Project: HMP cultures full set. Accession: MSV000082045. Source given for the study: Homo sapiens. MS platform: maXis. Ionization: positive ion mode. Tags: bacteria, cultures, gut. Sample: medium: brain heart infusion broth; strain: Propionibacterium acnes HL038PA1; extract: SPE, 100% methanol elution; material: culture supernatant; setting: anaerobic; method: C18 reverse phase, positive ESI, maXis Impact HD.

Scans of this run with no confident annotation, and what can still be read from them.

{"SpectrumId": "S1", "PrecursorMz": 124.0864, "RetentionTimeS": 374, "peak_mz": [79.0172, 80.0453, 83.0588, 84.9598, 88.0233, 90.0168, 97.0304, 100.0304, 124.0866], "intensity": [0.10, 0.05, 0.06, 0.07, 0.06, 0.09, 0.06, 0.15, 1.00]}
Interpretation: Best ion formula, uncertain: C6H10N3+. This scan alone may not settle the call.

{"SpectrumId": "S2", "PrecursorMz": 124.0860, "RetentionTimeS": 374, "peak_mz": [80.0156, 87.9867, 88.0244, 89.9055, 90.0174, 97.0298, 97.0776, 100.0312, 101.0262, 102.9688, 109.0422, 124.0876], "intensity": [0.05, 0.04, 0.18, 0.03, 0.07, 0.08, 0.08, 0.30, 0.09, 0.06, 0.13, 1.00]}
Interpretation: Best ion formula, uncertain: C6H10N3+. This scan alone may not settle the call.

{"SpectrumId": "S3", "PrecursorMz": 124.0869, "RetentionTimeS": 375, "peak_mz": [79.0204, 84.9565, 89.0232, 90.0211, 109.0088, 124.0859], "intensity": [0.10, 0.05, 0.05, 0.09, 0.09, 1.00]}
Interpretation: The ion is C6H10N3+. This scan alone may not settle the call.
